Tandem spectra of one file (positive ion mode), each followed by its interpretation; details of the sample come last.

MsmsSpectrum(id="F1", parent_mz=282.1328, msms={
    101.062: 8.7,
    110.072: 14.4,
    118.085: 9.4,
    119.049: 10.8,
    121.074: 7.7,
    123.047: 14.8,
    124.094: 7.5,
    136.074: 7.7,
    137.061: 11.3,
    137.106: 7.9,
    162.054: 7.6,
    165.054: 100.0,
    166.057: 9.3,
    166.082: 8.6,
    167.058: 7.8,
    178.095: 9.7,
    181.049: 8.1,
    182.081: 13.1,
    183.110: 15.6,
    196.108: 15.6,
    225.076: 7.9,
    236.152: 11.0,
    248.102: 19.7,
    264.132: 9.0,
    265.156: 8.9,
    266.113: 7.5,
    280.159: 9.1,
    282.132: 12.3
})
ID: Likely formula C14H19NO5 ([M+H]+, ion C14H20NO5+). Estimated probability 0.84. Observed at 1.1 min.
Peak assignments: 119.049 C8H7O+; 165.054 C9H9O3+; 181.049 C9H9O4+; 182.081 C9H12NO3+; 225.076 C11H13O5+ loss of C3H7N; 282.132 C14H20NO5+ precursor

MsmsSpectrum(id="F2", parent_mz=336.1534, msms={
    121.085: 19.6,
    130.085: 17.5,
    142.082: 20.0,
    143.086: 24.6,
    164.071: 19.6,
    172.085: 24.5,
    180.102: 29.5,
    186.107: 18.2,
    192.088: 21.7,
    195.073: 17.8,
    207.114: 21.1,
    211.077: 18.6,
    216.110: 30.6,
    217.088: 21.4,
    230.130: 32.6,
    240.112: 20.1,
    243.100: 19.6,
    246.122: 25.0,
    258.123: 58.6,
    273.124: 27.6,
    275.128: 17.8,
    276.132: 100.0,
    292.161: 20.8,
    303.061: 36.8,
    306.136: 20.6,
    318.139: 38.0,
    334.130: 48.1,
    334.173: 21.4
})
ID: Tentative composition C16H22N3O5+. A better scan would help confirm this. Observed at 1.1 min.

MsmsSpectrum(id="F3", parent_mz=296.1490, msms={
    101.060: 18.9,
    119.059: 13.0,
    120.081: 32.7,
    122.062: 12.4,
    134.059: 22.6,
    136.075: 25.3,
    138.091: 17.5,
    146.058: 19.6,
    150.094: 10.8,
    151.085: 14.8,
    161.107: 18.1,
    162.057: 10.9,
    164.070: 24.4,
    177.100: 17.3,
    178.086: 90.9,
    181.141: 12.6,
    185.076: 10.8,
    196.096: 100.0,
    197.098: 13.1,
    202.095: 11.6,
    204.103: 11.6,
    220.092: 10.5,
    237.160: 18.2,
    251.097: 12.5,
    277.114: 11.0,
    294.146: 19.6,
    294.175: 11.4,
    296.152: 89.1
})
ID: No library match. Formula candidates: C15H22NO5+ (64% of fragment height). Under C15H22NO5+: fragments: 204.103 C12H14NO2+, 196.096 C10H14NO3+, 178.086 C10H12NO2+, 164.070 C9H10NO2+, 138.091 C8H12NO+, 136.075 C8H10NO+, 134.059 C8H8NO+, 120.081 C8H10N+, 101.060 C5H9O2+. Observed at 1.2 min.

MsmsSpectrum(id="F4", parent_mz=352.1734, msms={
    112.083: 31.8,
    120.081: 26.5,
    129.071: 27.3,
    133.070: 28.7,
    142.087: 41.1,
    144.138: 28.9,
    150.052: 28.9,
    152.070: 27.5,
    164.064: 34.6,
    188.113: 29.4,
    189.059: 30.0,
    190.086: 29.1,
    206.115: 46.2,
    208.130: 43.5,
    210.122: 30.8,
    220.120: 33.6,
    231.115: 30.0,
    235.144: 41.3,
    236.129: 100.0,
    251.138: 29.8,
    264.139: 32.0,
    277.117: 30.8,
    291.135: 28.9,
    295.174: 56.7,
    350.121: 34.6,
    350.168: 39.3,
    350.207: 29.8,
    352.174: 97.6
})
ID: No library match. No confident formula. Precursor loses C6H10O4 to 206.115. Low-mass fragments fit 142.087 C7H12NO2+, 120.081 C8H10N+. Observed at 1.2 min.

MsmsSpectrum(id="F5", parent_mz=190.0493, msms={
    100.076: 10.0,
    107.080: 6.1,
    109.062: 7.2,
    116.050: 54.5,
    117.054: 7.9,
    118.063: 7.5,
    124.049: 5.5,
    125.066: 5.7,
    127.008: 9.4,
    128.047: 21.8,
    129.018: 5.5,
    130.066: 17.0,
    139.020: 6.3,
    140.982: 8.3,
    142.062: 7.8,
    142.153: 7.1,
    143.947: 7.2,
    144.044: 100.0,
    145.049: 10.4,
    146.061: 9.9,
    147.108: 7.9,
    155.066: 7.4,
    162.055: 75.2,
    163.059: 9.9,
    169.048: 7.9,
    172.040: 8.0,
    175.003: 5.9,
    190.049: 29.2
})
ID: Likely formula C10H7NO3 ([M+H]+, ion C10H8NO3+). Estimated probability 0.85. Observed at 1.2 min.
Peak assignments: 116.050 C8H6N+ loss of C2H2O3; 144.044 C9H6NO+ loss of CH2O2; 162.055 C9H8NO2+ loss of CO; 172.040 C10H6NO2+ loss of H2O; 190.049 C10H8NO3+ precursor
Chance of each structure for C10H7NO3 [M+H]+: Kynurenic acid, O=C(O)c1cc(=O)c2ccccc2[nH]1 (0.10); something else (0.90)

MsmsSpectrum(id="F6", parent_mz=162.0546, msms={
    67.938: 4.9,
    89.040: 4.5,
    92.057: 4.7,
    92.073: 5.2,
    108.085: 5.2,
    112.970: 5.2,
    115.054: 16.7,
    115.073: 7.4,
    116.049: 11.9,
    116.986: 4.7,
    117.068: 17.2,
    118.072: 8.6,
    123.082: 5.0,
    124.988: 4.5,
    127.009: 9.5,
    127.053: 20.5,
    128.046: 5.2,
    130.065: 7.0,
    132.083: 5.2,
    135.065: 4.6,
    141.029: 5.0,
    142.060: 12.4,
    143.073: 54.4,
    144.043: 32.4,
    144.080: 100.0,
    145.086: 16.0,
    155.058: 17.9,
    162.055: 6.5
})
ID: Ion formula C9H8NO2+; adduct and structure open. Possibly formed in the source. Much of the strong signal is not assigned to this ion. Observed at 1.3 min.

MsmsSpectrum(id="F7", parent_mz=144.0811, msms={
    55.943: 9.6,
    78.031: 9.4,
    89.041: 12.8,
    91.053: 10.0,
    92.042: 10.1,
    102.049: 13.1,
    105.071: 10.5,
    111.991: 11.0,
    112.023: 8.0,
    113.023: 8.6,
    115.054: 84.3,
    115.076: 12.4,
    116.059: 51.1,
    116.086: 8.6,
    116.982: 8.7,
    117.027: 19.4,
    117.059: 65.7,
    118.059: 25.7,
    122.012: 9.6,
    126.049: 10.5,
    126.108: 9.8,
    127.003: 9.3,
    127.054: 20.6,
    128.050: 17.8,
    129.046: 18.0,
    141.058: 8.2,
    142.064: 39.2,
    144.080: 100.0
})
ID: Ion formula C10H10N+; adduct and structure open. A better scan would help confirm this. Observed at 1.3 min.

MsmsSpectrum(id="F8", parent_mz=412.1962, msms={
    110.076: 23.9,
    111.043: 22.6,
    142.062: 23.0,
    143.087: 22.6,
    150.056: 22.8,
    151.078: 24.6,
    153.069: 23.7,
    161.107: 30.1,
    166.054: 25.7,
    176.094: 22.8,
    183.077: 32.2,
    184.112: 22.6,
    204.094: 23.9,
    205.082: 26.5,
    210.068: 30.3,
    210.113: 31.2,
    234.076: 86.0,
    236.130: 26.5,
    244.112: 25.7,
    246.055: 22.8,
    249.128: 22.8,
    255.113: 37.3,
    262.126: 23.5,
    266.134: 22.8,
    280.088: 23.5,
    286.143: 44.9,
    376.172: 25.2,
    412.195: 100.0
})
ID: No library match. No confident formula. Low-mass fragments fit 161.107 C10H13N2+. Observed at 1.3 min.

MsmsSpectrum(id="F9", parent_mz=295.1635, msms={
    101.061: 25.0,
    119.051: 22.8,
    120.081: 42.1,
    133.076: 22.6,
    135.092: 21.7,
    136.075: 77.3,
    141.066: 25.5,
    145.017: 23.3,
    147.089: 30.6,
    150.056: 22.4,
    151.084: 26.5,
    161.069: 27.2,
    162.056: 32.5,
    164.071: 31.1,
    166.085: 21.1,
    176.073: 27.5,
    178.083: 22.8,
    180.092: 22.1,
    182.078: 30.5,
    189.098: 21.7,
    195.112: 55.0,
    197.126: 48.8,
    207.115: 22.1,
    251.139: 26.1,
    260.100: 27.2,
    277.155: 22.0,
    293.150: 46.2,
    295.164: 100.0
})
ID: Tentative composition C15H23N2O4+. A better scan would help confirm this. Estimated probability 0.73. Observed at 1.3 min.
Peak assignments: 101.061 C5H9O2+; 120.081 C8H10N+; 133.076 C8H9N2+; 135.092 C8H11N2+; 136.075 C8H10NO+; 141.066 C6H9N2O2+; 162.056 C9H8NO2+; 164.071 C9H10NO2+; 180.092 C14H12+•; 195.112 C10H15N2O2+; 251.139 C13H19N2O3+ loss of C2H4O; 277.155 C15H21N2O3+ loss of H2O; 295.164 C15H23N2O4+ precursor
Chance of each structure for C15H22N2O4 [M+H]+: H-Tyr-Ile-OH, CCC(C)C(NC(=O)C(N)Cc1ccc(O)cc1)C(=O)O (0.05); H-Tyr-Leu-OH, CC(C)CC(NC(=O)C(N)Cc1ccc(O)cc1)C(=O)O (0.04); H-Leu-Tyr-OH, CC(C)CC(N)C(=O)NC(Cc1ccc(O)cc1)C(=O)O (0.04); 2-(6-aminohexanoylamino)-3-(4-hydroxyphenyl)propanoic acid, NCCCCCC(=O)NC(Cc1ccc(O)cc1)C(=O)O (0.03); something else (0.84)

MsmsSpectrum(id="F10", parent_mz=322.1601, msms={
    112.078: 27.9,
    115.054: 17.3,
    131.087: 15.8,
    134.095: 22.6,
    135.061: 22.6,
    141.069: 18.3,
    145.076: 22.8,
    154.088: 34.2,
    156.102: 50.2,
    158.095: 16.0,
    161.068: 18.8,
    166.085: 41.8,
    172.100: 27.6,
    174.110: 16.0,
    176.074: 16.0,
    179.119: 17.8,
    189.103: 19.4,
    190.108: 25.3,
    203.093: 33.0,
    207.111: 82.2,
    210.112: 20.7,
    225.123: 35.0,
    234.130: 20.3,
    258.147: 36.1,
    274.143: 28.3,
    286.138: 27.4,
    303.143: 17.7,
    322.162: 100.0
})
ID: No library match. No confident formula. Low-mass fragments fit 145.076 C9H9N2+, 141.069 C11H9+, 115.054 C9H7+. Observed at 1.4 min.

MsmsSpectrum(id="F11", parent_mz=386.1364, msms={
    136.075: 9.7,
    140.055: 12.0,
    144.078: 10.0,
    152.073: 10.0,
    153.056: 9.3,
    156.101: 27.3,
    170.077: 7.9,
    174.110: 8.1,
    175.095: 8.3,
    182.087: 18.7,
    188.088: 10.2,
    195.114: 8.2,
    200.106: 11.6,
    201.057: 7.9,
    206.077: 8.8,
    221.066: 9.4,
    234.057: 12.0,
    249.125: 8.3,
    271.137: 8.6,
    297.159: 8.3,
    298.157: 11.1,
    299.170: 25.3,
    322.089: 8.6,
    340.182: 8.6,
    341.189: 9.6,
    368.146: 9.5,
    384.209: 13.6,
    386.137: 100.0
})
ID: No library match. No confident formula. Low-mass fragments fit 153.056 C8H9O3+. Observed at 1.4 min.

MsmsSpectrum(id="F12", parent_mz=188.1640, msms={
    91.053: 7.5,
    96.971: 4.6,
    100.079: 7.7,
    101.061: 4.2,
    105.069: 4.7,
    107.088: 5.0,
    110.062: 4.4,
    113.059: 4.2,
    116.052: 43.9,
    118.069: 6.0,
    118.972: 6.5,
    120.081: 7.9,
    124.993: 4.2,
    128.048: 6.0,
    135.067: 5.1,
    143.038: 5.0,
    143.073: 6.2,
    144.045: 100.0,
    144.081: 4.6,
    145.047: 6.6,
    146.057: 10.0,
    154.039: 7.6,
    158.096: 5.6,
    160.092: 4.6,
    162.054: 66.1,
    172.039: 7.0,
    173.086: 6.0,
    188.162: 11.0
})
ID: Tentative composition C10H22NO2+. Much of the strong signal is not assigned to this ion. Observed at 1.4 min.

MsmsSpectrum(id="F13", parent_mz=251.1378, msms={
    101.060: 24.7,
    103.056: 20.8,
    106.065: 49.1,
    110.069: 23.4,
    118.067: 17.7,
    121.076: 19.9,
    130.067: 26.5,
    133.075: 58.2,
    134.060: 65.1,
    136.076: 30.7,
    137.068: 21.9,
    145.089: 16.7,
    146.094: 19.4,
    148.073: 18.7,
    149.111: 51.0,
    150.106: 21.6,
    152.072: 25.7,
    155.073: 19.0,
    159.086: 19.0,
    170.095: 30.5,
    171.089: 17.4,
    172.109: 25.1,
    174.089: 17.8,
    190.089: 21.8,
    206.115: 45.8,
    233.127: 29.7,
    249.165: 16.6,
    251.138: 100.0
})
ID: Tentative composition C13H19N2O3+. Observed at 1.4 min.

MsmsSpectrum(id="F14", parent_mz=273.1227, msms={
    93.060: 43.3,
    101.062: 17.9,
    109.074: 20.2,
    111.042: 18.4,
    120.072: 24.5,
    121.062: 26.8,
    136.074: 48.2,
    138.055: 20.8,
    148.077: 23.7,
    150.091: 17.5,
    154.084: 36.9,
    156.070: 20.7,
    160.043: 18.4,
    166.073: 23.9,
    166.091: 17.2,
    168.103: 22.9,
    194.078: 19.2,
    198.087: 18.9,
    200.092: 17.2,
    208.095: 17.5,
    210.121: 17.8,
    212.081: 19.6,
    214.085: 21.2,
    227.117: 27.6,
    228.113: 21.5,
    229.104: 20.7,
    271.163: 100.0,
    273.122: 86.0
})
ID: Tentative composition C15H17N2O3+. Observed at 1.4 min.

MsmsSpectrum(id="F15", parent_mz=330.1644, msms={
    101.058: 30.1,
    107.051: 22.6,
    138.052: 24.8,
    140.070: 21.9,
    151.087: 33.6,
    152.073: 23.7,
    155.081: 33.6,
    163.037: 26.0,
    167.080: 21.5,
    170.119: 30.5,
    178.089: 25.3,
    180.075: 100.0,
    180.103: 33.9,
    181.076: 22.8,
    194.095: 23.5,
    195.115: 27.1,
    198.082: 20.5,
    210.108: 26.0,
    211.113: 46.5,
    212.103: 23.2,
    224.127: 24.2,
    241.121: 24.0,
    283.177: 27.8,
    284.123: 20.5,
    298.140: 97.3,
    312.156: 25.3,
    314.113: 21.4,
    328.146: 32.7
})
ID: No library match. No confident formula. Precursor loses H2O to 312.156, CH4O to 298.140, C2H6O to 284.123. Low-mass fragments fit 151.087 C8H11N2O+. Observed at 1.4 min.

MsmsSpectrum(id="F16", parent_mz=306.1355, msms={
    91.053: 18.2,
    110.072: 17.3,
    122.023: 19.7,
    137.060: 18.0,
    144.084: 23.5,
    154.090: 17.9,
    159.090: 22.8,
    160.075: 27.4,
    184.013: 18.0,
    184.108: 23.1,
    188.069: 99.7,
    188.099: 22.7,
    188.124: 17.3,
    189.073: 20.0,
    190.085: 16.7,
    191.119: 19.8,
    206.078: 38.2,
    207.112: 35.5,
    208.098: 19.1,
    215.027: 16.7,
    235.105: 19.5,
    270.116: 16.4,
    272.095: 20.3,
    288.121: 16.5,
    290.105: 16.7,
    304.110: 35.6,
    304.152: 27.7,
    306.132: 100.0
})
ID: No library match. No confident formula. Precursor loses 2 H2O to 270.116, C6H10O5 to 144.084. Observed at 1.4 min.

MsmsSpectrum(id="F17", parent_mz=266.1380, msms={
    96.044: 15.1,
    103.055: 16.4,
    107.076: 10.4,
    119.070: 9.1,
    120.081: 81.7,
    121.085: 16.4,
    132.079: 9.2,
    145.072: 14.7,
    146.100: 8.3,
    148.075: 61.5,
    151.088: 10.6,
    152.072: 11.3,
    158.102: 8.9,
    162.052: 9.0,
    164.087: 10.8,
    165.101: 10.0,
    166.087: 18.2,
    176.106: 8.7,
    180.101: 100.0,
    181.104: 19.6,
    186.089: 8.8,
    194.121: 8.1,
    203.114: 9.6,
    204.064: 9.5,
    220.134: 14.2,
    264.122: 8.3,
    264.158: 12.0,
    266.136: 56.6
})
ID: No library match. Formula candidates: C14H20NO4+ (51% of fragment height). The first would be C14H19NO4 as [M+H]+. Under C14H20NO4+: fragment formulas: 220.134 C13H18NO2+, 180.101 C10H14NO2+, 148.075 C9H10NO+, 120.081 C8H10N+, 119.070 C5H11O3+, 103.055 C8H7+, 96.044 C5H6NO+. Precursor loses CH2O2 to 220.134, C6H10O4 to 120.081. Observed at 1.5 min.

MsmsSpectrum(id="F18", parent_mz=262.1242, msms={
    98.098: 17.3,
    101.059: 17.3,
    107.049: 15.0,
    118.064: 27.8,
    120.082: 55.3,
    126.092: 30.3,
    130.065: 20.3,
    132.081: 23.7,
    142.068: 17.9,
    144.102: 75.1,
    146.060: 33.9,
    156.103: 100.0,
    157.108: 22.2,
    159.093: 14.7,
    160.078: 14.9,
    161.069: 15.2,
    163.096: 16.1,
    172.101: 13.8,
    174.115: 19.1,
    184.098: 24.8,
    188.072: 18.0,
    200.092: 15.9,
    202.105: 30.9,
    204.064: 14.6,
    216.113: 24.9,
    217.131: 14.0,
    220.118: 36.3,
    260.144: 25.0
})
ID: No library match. No confident formula. Precursor loses C2H4O2 to 202.105. Low-mass fragments fit 132.081 C9H10N+, 130.065 C9H8N+, 126.092 C7H12NO+. Observed at 1.5 min.

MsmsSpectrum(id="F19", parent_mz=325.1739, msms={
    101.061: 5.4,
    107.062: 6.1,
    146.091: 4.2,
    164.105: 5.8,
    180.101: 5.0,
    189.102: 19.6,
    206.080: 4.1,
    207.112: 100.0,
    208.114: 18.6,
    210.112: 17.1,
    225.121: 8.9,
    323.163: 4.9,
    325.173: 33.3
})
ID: Tentative composition C16H25N2O5+. A better scan would help confirm this. Estimated probability 0.79. Observed at 1.5 min.
Peak assignments: 180.101 C10H14NO2+; 189.102 C11H13N2O+; 206.080 C11H12NO3+; 207.112 C11H15N2O2+; 210.112 C11H16NO3+; 325.173 C16H25N2O5+ precursor

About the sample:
Organism or sample type: Homo sapiens
Instrument: maXis
Material: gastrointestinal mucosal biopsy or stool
Method: aqueous extract, maXis
Project: Human dataset
Repository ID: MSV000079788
